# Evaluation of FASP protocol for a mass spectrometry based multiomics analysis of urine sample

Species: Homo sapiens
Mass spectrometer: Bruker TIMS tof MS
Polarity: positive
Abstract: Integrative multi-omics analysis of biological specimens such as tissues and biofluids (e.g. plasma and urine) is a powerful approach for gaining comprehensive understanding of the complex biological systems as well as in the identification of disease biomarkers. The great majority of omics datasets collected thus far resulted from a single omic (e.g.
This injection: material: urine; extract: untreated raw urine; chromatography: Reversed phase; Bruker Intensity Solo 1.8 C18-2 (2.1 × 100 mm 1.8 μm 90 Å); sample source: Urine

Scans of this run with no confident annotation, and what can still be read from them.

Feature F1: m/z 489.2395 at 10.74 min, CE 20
81.0673,4
105.0670,4
109.0970,4
162.9987,4 "C6H4NaO4+"
181.0075,6
199.0187,62
200.0247,5
217.0280,6
229.0841,11
313.2101,74 "C19H30NaO2+"
314.1729,8
314.2095,11
331.2192,7 "C19H32NaO3+"
355.2218,6
489.2383,100 "C25H38NaO8+ (precursor)"
ID: [M+Na]+ of C25H38O8; probably Androsterone glucuronide, CC12CCC3C(CCC4CC(OC5OC(C(=O)O)C(O)C(O)C5O)CCC43C)C1CCC2=O or a near isomer. Class: Steroids and steroid derivatives.
Structure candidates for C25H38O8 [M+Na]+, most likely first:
- 86% Androsterone glucuronide, CC12CCC3C(CCC4CC(OC5OC(C(=O)O)C(O)C(O)C5O)CCC43C)C1CCC2=O
- 5% 5alpha-dihydrotestosterone 17-O-(beta-glucuronate), CC12CCC(=O)CC1CCC1C2CCC2(C)C(OC3OC(C(=O)O)C(O)C(O)C3O)CCC12
- 9% other

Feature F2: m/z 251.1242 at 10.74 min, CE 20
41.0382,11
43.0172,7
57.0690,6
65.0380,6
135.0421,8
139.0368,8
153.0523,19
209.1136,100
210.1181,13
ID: Ion formula probably C14H19O4+. This ion alone may not settle the call. Much of the strong signal is not assigned to this ion.

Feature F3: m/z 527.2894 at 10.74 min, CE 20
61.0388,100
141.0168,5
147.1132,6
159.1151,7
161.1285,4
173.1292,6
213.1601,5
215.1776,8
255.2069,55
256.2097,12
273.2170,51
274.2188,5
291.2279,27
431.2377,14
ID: Candidate ion formulas, none certain: C30H43N2O4S+, score 0.09. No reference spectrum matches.

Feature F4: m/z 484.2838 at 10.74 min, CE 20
67.0533,5 "C5H7+"
106.0699,5
107.0835,9 "C8H11+"
121.0994,8 "C9H13+"
131.0848,5 "C10H11+"
133.0993,11 "C10H13+"
135.1139,11
141.0166,17 "C6H5O4+"
145.0992,18 "C11H13+"
147.1138,14
149.1309,6 "C11H17+"
159.1142,15 "C12H15+"
161.1306,6 "C12H17+"
173.1298,15 "C13H17+"
199.1447,14
201.1617,9 "C15H21+"
213.1605,9 "C16H21+"
215.1760,8 "C16H23+"
255.2071,100 "C19H27+"
256.2118,14
273.2172,100 "C19H29O+"
274.2207,21
291.2273,46 "C19H31O2+"
292.2345,7
431.2348,18
449.2446,8
467.2500,5
484.2827,11 "C25H42NO8+ (precursor)"
ID: [M+NH4]+ of C25H38O8; probably Androsterone glucuronide, CC12CCC3C(CCC4CC(OC5OC(C(=O)O)C(O)C(O)C5O)CCC43C)C1CCC2=O or a near isomer. Class: Steroids and steroid derivatives.
Structure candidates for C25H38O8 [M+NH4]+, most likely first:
- 74% Androsterone glucuronide, CC12CCC3C(CCC4CC(OC5OC(C(=O)O)C(O)C(O)C5O)CCC43C)C1CCC2=O
- 5% 5alpha-dihydrotestosterone 17-O-(beta-glucuronate), CC12CCC(=O)CC1CCC1C2CCC2(C)C(OC3OC(C(=O)O)C(O)C(O)C3O)CCC12
- 21% other

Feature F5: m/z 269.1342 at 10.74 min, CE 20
41.0377,19 "C3H5+"
43.0171,23 "C2H3O+"
43.0535,5 "C3H7+"
53.0377,5 "C4H5+"
55.0185,4 "C3H3O+"
55.0528,10 "C4H7+"
57.0701,5 "C4H9+"
57.0850,7
65.0373,16 "C5H5+"
69.0778,4
71.0835,5 "C5H11+"
121.0271,4 "C7H5O2+"
123.0970,4
135.0426,23 "C8H7O2+"
139.0355,10
153.0534,10 "C8H9O3+"
181.0501,4 "C9H9O4+ (C5H12O lost)"
209.1147,100 "C12H17O3+ (C2H4O2 lost)"
210.1173,10
211.1176,5
ID: Ion formula probably C14H21O5+.
Structure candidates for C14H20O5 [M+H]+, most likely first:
- 48% CCCCCc1oc(CCC(=O)O)c(C(=O)O)c1C
- 52% other

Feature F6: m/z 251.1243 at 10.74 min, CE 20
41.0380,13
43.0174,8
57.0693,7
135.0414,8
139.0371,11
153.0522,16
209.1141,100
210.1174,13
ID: Precursor loses C2H2O to 209.1141. Small ions: 57.0693 C4H9+, 43.0174 C2H3O+, 41.0380 C3H5+. Candidate ion formulas, none certain: C14H19O4+, score 0.45; C12H20NaO4+, score 0.11. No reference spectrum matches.

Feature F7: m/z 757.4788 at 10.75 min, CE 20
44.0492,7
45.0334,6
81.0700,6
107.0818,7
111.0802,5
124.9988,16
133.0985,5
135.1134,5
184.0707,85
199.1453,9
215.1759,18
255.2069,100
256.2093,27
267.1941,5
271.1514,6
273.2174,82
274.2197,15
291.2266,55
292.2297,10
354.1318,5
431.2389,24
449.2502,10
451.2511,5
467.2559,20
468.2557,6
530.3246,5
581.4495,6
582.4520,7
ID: Small ions: 81.0700 C6H9+, 45.0334 C2H5O+, 44.0492 C2H6N+. No confident formula. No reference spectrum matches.

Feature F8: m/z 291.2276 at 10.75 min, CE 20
43.0174,13 "C2H3O+"
55.0530,46 "C4H7+"
57.0684,10 "C4H9+"
67.0531,20 "C5H7+"
79.0531,37 "C6H7+"
81.0703,29 "C6H9+"
86.9355,12
105.0680,27 "C8H9+"
115.0516,15
116.0585,11
117.0687,26 "C9H9+"
121.0994,21 "C9H13+"
128.0582,18
129.0665,16
131.0826,18
133.0997,15 "C10H13+"
136.1164,14
147.1151,33 "C11H15+"
150.1356,12
156.0625,13
159.1143,19 "C12H15+"
161.1275,19
173.1296,26 "C13H17+"
199.1451,75
215.1759,86 "C16H23+ (C3H8O2 lost)"
255.2070,100 "C19H27+ (2 H2O lost)"
256.2108,23
273.2166,54 "C19H29O+ (H2O lost)"
ID: Likely formula C19H30O2 ([M+H]+, ion C19H31O2+).
Structure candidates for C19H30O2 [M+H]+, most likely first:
- 22% Androsterone, CC12CCC3C(CCC4CC(O)CCC43C)C1CCC2=O
- 6% CC12CCC(O)CC1CCC1C3CCC(=O)CC3CCC12
- 6% 3-Hydroxyandrostan-16-one, CC12CCC3C(CCC4CC(O)CCC43C)C1CC(=O)C2
- 3% CC12CCC3C(CCC4(C)C(=O)CCC34)C1CCC(O)C2
- 63% other
